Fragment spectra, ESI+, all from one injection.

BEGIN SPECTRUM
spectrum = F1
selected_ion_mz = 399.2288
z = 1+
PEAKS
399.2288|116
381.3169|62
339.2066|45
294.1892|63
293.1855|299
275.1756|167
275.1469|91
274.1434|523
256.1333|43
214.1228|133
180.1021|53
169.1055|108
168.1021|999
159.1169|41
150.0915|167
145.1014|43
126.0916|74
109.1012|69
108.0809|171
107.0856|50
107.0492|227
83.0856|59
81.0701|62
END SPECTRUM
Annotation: Likely formula C23H30N2O4 ([M+H]+, ion C23H31N2O4+). Confidence 0.82. Observed at 4.0 min.
Peaks:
- m/z 81.0701 C6H9+
- m/z 83.0856 C6H11+
- m/z 107.0492 C7H7O+
- m/z 107.0856 C8H11+
- m/z 108.0809 C7H10N+
- m/z 109.1012 C8H13+
- m/z 126.0916 C7H12NO+
- m/z 145.1014 C11H13+
- m/z 150.0915 C9H12NO+
- m/z 159.1169 C12H15+
- m/z 168.1021 C9H14NO2+
- m/z 180.1021 C10H14NO2+
- m/z 214.1228 C14H16NO+
- m/z 256.1333 C16H18NO2+
- m/z 274.1434 C16H20NO3+
- m/z 275.1756 C16H23N2O2+
- m/z 293.1855 C16H25N2O3+
- m/z 339.2066 C21H27N2O2+ (C2H4O2 lost)
- m/z 399.2288 C23H31N2O4+ (precursor)

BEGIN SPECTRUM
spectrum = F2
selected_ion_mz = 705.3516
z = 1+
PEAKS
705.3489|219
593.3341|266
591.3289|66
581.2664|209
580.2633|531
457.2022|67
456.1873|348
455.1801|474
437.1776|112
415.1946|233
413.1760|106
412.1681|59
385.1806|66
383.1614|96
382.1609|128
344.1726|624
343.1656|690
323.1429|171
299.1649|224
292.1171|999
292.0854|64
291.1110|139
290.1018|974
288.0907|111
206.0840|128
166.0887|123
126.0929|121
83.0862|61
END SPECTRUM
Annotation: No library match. No confident formula. Fragments with one fitting formula: 83.0862 C6H11+. Observed at 4.1 min.

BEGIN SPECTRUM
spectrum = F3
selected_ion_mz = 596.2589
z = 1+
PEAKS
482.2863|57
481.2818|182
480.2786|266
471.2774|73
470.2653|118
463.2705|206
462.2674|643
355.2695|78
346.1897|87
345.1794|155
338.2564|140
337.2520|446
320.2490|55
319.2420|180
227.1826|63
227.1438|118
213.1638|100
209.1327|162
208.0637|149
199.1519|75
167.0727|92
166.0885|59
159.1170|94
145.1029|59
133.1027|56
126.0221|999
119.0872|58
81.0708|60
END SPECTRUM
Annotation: [M+H]+ of C26H45NO10S2; a weak lead is 3-Sulfocholyltaurine, CC(CCC(=O)NCCS(=O)(=O)O)C1CCC2C3C(O)CC4CC(OS(=O)(=O)O)CCC4(C)C3CC(O)C12C or something close to it. Class: Steroids and steroid derivatives. Confidence 0.51. Observed at 4.1 min.
Peaks:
- m/z 81.0708 C6H9+
- m/z 126.0221 C2H8NO3S+
- m/z 159.1170 C12H15+
- m/z 199.1519 C12H23S+
- m/z 208.0637 C7H14NO4S+
- m/z 209.1327 C16H17+
- m/z 213.1638 C16H21+
- m/z 227.1438 C16H19O+
- m/z 227.1826 C14H27S+
- m/z 319.2420 C24H31+
- m/z 337.2520 C24H33O+
- m/z 462.2674 C22H40NO9+
- m/z 471.2774 C25H43O6S+
Possible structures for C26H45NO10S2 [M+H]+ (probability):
- 3-Sulfocholyltaurine, CC(CCC(=O)NCCS(=O)(=O)O)C1CCC2C3C(O)CC4CC(OS(=O)(=O)O)CCC4(C)C3CC(O)C12C: 14%
- CC(CCC(=O)NCCS(=O)(=O)O)C1CCC2C3C(OS(=O)(=O)O)CC4CC(O)CCC4(C)C3CC(O)C12C: 6%
- CC(CCC(=O)NCCS(=O)(=O)O)C1CCC2C3C(OS(=O)(=O)O)C(O)C4CC(O)CCC4(C)C3CCC12C: 3%
- other: 77%

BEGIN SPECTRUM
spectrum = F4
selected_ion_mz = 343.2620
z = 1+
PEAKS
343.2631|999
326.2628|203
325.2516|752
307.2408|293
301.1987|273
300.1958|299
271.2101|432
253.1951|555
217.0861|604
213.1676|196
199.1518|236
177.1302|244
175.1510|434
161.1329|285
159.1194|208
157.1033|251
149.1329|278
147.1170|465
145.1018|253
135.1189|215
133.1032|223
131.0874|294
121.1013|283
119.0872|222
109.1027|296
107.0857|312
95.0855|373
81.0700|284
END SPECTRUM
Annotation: Composition C23H35O2+; not identified further. Observed at 4.1 min.

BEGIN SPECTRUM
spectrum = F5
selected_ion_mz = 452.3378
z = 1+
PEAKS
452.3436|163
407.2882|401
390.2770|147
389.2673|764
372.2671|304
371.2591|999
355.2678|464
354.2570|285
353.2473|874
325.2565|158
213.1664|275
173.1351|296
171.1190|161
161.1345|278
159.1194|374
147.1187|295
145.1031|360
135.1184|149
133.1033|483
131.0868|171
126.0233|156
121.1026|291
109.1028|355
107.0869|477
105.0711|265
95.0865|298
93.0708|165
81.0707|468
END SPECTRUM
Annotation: Composition C26H46NO5+; not identified further. Observed at 4.1 min.

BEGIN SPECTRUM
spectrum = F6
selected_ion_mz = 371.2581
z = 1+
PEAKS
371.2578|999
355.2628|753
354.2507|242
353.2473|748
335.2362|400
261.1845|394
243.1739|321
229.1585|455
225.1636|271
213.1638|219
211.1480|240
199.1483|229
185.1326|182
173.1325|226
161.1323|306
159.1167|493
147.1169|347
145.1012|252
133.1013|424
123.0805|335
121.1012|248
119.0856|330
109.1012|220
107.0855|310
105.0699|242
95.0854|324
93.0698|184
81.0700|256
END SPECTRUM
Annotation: Composition C24H35O3+; not identified further. Class: Steroids and steroid derivatives. Confidence 1.00. Observed at 4.1 min.
Peaks:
- m/z 81.0700 C6H9+
- m/z 93.0698 C7H9+
- m/z 95.0854 C7H11+
- m/z 105.0699 C8H9+
- m/z 107.0855 C8H11+
- m/z 109.1012 C8H13+
- m/z 119.0856 C9H11+
- m/z 121.1012 C9H13+
- m/z 123.0805 C8H11O+
- m/z 133.1013 C10H13+
- m/z 145.1012 C11H13+
- m/z 147.1169 C11H15+
- m/z 159.1167 C12H15+
- m/z 161.1323 C12H17+
- m/z 173.1325 C13H17+
- m/z 185.1326 C14H17+
- m/z 199.1483 C15H19+
- m/z 211.1480 C16H19+
- m/z 213.1638 C16H21+
- m/z 225.1636 C17H21+
- m/z 229.1585 C16H21O+
- m/z 243.1739 C17H23O+
- m/z 261.1845 C17H25O2+
- m/z 335.2362 C24H31O+ (2 H2O lost)
- m/z 353.2473 C24H33O2+ (H2O lost)
- m/z 371.2578 C24H35O3+ (precursor)

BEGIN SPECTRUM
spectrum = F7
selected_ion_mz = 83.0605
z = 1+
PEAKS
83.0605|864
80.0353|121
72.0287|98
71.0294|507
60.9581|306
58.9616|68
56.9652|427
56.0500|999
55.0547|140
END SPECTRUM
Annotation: Composition C4H7N2+; not identified further. A better scan would help confirm this. Observed at 4.1 min.

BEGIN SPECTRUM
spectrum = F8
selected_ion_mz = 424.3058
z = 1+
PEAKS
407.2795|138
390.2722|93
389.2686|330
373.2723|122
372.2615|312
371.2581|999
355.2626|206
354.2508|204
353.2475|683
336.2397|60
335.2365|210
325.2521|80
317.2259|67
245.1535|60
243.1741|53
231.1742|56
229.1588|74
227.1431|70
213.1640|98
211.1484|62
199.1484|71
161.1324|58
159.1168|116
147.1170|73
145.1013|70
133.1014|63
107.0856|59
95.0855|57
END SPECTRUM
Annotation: [M+NH4]+ of C24H38O5; probably 3-alpha-7-beta-12-keto, CC(CCC(=O)O)C1CCC2C3C(O)CC4CC(O)CCC4(C)C3CC(=O)C12C or a near isomer. Class: Steroids and steroid derivatives. Confidence 0.84. Observed at 4.1 min.
Peaks:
- m/z 95.0855 C7H11+
- m/z 107.0856 C8H11+
- m/z 133.1014 C10H13+
- m/z 145.1013 C11H13+
- m/z 147.1170 C11H15+
- m/z 159.1168 C12H15+
- m/z 161.1324 C12H17+
- m/z 199.1484 C15H19+
- m/z 211.1484 C16H19+
- m/z 213.1640 C16H21+
- m/z 227.1431 C16H19O+
- m/z 229.1588 C16H21O+
- m/z 231.1742 C16H23O+
- m/z 325.2521 C23H33O+ (CH9NO4 lost)
- m/z 335.2365 C24H31O+ (H11NO4 lost)
- m/z 353.2475 C24H33O2+ (H9NO3 lost)
- m/z 371.2581 C24H35O3+ (2 H2O + NH3 lost)
- m/z 389.2686 C24H37O4+ (H2O + NH3 lost)
- m/z 407.2795 C24H39O5+ (NH3 lost)
Possible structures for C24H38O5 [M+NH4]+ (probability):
- 3-alpha-7-beta-12-keto, CC(CCC(=O)O)C1CCC2C3C(O)CC4CC(O)CCC4(C)C3CC(=O)C12C: 46%
- CC(CCC(=O)O)C1CCC2C3C(=O)C(O)C4CC(O)CCC4(C)C3CCC12C: 5%
- 3alpha,12beta-Dihydroxy-11-oxo-5beta-cholan-24-oic Acid, CC(CCC(=O)O)C1CCC2C3CCC4CC(O)CCC4(C)C3C(=O)C(O)C12C: 4%
- CC(CCC(=O)O)C1CCC2C3OC(=O)CC4CC(O)CCC4(C)C3CCC12C: 3%
- CC(CCC(=O)O)C1CC(=O)C2C3CCC4CC(O)CCC4(C)C3CC(O)C12C: 3%
- other: 39%

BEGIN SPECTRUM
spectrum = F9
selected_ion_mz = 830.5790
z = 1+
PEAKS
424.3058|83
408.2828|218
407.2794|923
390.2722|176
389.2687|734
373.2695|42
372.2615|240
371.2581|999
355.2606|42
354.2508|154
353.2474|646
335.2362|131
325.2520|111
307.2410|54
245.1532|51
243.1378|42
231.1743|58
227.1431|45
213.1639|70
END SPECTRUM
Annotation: [2M+NH4]+ of C24H38O5; probably 3-Dehydrocholic acid, CC(CCC(=O)O)C1CCC2C3C(O)CC4CC(=O)CCC4(C)C3CC(O)C12C or a near isomer. Class: Steroids and steroid derivatives. This ion alone may not settle the call. Confidence 0.77. Observed at 4.1 min.
Peaks:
- m/z 213.1639 C16H21+
- m/z 227.1431 C16H19O+
- m/z 231.1743 C16H23O+
- m/z 243.1378 C16H19O2+
- m/z 245.1532 C16H21O2+
- m/z 307.2410 C23H31+
- m/z 325.2520 C23H33O+
- m/z 335.2362 C24H31O+
- m/z 353.2474 C24H33O2+
- m/z 371.2581 C24H35O3+
- m/z 389.2687 C24H37O4+
- m/z 407.2794 C24H39O5+
- m/z 424.3058 C24H42NO5+

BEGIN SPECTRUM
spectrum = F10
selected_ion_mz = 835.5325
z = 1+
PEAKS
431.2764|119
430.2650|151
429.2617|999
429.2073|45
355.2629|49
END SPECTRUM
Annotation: Tentative composition C48H76NaO10+. Confidence 0.85. Observed at 4.1 min.

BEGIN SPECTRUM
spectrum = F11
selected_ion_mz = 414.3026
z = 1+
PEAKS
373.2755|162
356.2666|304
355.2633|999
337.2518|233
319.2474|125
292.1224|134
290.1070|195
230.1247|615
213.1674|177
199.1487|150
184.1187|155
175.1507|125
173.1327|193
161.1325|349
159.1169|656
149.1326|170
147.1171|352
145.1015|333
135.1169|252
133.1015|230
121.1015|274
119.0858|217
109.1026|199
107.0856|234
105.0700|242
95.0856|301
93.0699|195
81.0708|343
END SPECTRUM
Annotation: [M+H-2H2O]+ of C26H43NO5; a weak lead is Glycoursodeoxycholic acid, CC(CCC(=O)NCC(=O)O)C1CCC2C3C(O)CC4CC(O)CCC4(C)C3CCC12C or something close to it. Class: Steroids and steroid derivatives. Confidence 0.69. Observed at 4.2 min.
Peaks:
- m/z 81.0708 C6H9+
- m/z 93.0699 C7H9+
- m/z 95.0856 C7H11+
- m/z 105.0700 C8H9+
- m/z 107.0856 C8H11+
- m/z 119.0858 C9H11+
- m/z 121.1015 C9H13+
- m/z 133.1015 C10H13+
- m/z 135.1169 C10H15+
- m/z 145.1015 C11H13+
- m/z 147.1171 C11H15+
- m/z 149.1326 C11H17+
- m/z 159.1169 C12H15+
- m/z 161.1325 C12H17+
- m/z 173.1327 C13H17+
- m/z 199.1487 C15H19+
- m/z 337.2518 C24H33O+ (C2H7NO2 lost)
- m/z 355.2633 C24H35O2+ (C2H5NO lost)
- m/z 373.2755 C24H37O3+ (C2H3N lost)
Possible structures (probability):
- Glycoursodeoxycholic acid, CC(CCC(=O)NCC(=O)O)C1CCC2C3C(O)CC4CC(O)CCC4(C)C3CCC12C as [M+H-2H2O]+: 20%
- Glycohyodeoxycholic acid, CC(CCC(=O)NCC(=O)O)C1CCC2C3CC(O)C4CC(O)CCC4(C)C3CCC12C as [M+H-2H2O]+: 8%
- CC(CCC(=O)O)C1CCC2C3C(O)CC4CC(OC(=O)CN)CCC4(C)C3CCC12C as [M+H-2H2O]+: 7%
- CC(CCC(=O)NCC(=O)O)C1CCC2C3CC=C4CC(O)CCC4(C)C3CCC12C as [M+H-H2O]+: 4%
- other: 61%

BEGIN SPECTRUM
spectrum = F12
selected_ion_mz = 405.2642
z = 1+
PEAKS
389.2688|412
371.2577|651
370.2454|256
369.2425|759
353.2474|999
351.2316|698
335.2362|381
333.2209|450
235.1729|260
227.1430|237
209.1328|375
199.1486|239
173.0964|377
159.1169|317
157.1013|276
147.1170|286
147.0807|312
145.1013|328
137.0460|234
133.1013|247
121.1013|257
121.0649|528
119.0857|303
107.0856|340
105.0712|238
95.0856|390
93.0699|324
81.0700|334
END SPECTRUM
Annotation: Likely formula C24H36O5 ([M+H]+, ion C24H37O5+). Class: Steroids and steroid derivatives. Confidence 0.81. Observed at 4.2 min.
Peaks:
- m/z 81.0700 C6H9+
- m/z 93.0699 C7H9+
- m/z 95.0856 C7H11+
- m/z 107.0856 C8H11+
- m/z 119.0857 C9H11+
- m/z 121.0649 C8H9O+
- m/z 121.1013 C9H13+
- m/z 133.1013 C10H13+
- m/z 145.1013 C11H13+
- m/z 147.0807 C10H11O+
- m/z 147.1170 C11H15+
- m/z 157.1013 C12H13+
- m/z 159.1169 C12H15+
- m/z 173.0964 C12H13O+
- m/z 199.1486 C15H19+
- m/z 209.1328 C16H17+
- m/z 227.1430 C16H19O+
- m/z 333.2209 C24H29O+ (H8O4 lost)
- m/z 351.2316 C24H31O2+ (3 H2O lost)
- m/z 369.2425 C24H33O3+ (2 H2O lost)
Possible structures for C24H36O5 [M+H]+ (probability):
- 7beta-hydroxy-3,12-dioxo-5beta-cholan-24-oate, CC(CCC(=O)O)C1CCC2C3C(O)CC4CC(=O)CCC4(C)C3CC(=O)C12C: 12%
- 3alpha,12alpha-Dihydroxy-6-oxo-5beta-chol-7-en-24-oic Acid, CC(CCC(=O)O)C1CCC2C3=CC(=O)C4CC(O)CCC4(C)C3CC(O)C21C: 4%
- other: 84%

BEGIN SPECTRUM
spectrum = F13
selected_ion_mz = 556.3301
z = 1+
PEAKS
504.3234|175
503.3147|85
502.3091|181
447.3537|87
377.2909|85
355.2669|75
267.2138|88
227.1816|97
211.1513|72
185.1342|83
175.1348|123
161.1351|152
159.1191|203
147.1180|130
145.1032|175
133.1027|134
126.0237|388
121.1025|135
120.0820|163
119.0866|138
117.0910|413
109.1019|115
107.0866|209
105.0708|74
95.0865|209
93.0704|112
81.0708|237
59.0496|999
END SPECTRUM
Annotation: Tentative composition C29H50NO7S+. Confidence 0.53. Observed at 4.2 min.
Peaks:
- m/z 59.0496 C3H7O+
- m/z 81.0708 C6H9+
- m/z 93.0704 C7H9+
- m/z 95.0865 C7H11+
- m/z 105.0708 C8H9+
- m/z 107.0866 C8H11+
- m/z 109.1019 C8H13+
- m/z 117.0910 C6H13O2+
- m/z 119.0866 C9H11+
- m/z 120.0820 C8H10N+
- m/z 147.1180 C11H15+
- m/z 161.1351 C9H21S+
- m/z 175.1348 C12H17N+•
- m/z 211.1513 C13H23S+
- m/z 227.1816 C14H27S+
- m/z 267.2138 C17H31S+
- m/z 355.2669 C21H39O2S+
- m/z 377.2909 C20H41O6+

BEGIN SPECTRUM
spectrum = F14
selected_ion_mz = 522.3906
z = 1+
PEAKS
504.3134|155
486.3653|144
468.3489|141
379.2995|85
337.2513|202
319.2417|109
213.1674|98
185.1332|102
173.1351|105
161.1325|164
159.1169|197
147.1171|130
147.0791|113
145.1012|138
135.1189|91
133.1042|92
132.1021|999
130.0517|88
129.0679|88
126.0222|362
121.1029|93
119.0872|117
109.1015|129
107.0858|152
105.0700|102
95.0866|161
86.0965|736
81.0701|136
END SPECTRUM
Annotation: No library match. No confident formula. Fragments with one fitting formula: 161.1325 C12H17+, 159.1169 C12H15+, 147.1171 C11H15+, 145.1012 C11H13+, 109.1015 C8H13+, 107.0858 C8H11+, 105.0700 C8H9+, 95.0866 C7H11+, 86.0965 C5H12N+, 81.0701 C6H9+. Commonly read as 86.0965 (leucine or isoleucine immonium), though other structures fit. Observed at 4.2 min.

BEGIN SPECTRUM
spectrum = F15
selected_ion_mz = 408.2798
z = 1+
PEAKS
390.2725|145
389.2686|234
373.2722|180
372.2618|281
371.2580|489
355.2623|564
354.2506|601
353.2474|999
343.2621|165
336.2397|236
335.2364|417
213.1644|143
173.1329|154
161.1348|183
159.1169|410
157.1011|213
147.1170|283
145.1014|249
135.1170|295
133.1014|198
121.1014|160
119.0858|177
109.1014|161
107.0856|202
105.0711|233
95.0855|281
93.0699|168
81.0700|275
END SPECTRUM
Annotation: Tentative composition C24H39O5+. What was isolated is the M+1 isotope of that ion. Confidence 0.75. Observed at 4.2 min.

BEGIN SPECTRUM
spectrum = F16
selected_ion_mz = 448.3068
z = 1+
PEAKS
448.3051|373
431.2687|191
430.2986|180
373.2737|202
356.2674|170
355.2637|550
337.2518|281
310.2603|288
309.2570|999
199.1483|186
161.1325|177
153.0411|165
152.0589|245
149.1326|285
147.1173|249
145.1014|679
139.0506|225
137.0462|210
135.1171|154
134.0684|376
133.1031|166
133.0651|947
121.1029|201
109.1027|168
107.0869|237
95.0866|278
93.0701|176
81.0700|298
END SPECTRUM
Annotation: Likely formula C26H41NO5 ([M+H]+, ion C26H42NO5+). Class: Steroids and steroid derivatives. Confidence 0.84. Observed at 4.2 min.
Peaks:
- m/z 81.0700 C6H9+
- m/z 93.0701 C7H9+
- m/z 95.0866 C7H11+
- m/z 133.0651 C9H9O+
- m/z 135.1171 C10H15+
- m/z 137.0462 C7H7NO2+•
- m/z 145.1014 C11H13+
- m/z 147.1173 C11H15+
- m/z 149.1326 C11H17+
- m/z 153.0411 C7H7NO3+•
- m/z 161.1325 C12H17+
- m/z 199.1483 C15H19+
- m/z 309.2570 C23H33+
- m/z 337.2518 C24H33O+
- m/z 355.2637 C24H35O2+ (C2H7NO3 lost)
- m/z 373.2737 C24H37O3+ (C2H5NO2 lost)
- m/z 430.2986 C26H40NO4+ (H2O lost)
- m/z 448.3051 C26H42NO5+ (precursor)
Possible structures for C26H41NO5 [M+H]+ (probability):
- CC(CCC(=O)NCC(=O)O)C1CCC2C3CCC4CC(O)CCC4(C)C3CC(=O)C12C (in silico): 15%
- other: 85%

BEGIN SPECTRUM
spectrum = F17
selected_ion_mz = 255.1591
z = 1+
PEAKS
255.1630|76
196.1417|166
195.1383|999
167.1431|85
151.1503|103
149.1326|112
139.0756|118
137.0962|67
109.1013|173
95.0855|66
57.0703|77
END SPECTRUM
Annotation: Likely formula C14H22O4 ([M+H]+, ion C14H23O4+). Confidence 0.90. Observed at 4.2 min.
Peaks:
- m/z 57.0703 C4H9+
- m/z 95.0855 C7H11+
- m/z 109.1013 C8H13+
- m/z 137.0962 C9H13O+
- m/z 139.0756 C8H11O2+
- m/z 149.1326 C11H17+
- m/z 167.1431 C11H19O+ (C3H4O3 lost)
- m/z 195.1383 C12H19O2+ (C2H4O2 lost)

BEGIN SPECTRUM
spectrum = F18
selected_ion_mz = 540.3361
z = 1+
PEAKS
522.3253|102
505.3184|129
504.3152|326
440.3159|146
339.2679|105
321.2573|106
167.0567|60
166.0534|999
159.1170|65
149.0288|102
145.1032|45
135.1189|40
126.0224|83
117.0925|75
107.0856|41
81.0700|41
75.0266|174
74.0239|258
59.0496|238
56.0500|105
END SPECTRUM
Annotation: Tentative composition C29H50NO6S+. Confidence 0.54. Observed at 4.2 min.
Peaks:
- m/z 56.0500 C3H6N+
- m/z 59.0496 C3H7O+
- m/z 74.0239 C2H4NO2+
- m/z 75.0266 C3H7S+
- m/z 81.0700 C6H9+
- m/z 107.0856 C8H11+
- m/z 126.0224 C2H8NO3S+
- m/z 149.0288 C8H7NS+•
- m/z 159.1170 C12H15+
- m/z 166.0534 C5H12NO3S+
- m/z 339.2679 C24H35O+
- m/z 440.3159 C28H42NO3+
- m/z 504.3152 C29H46NO4S+ (2 H2O lost)
- m/z 522.3253 C29H48NO5S+ (H2O lost)

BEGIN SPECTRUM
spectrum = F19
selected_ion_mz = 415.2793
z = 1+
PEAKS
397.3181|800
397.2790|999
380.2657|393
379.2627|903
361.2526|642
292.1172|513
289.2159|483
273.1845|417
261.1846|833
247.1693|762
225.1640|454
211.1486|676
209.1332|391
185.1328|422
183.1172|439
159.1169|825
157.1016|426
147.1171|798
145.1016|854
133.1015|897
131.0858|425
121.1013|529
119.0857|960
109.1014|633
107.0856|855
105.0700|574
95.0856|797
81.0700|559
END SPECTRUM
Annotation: Tentative composition C24H40NaO4+. A better scan would help confirm this. Confidence 0.74. Observed at 4.2 min.
Peaks:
- m/z 81.0700 C6H9+
- m/z 95.0856 C7H11+
- m/z 105.0700 C8H9+
- m/z 107.0856 C8H11+
- m/z 109.1014 C8H13+
- m/z 119.0857 C9H11+
- m/z 121.1013 C9H13+
- m/z 131.0858 C10H11+
- m/z 133.1015 C10H13+
- m/z 145.1016 C11H13+
- m/z 147.1171 C11H15+
- m/z 157.1016 C12H13+
- m/z 159.1169 C12H15+
- m/z 183.1172 C14H15+
- m/z 185.1328 C14H17+
- m/z 209.1332 C16H17+
- m/z 211.1486 C16H19+
- m/z 225.1640 C17H21+
- m/z 247.1693 C16H23O2+
Possible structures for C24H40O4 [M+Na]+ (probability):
- ChenoDeoxyCholic acid, CC(CCC(=O)O)C1CCC2C3C(O)CC4CC(O)CCC4(C)C3CCC12C: 16%
- Deoxycholic acid, CC(CCC(=O)O)C1CCC2C3CCC4CC(O)CCC4(C)C3CC(O)C12C: 5%
- other: 79%

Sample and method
Species: Mus musculus
Mass spectrometer: Q-Exactive
Preparation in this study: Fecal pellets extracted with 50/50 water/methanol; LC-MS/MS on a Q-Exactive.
Dose: 8 weeks
Latitude and longitude as deposited: 32.84 N, 117.26 W
Material: feces
Cage: 3
Time: collection 17
Treatment: room air control
Genotype: LDLR knockout
Extract: 50/50 water/methanol
Setting: On counter
Medium: high-fat diet
Title: Mouse Fecal Metabolites
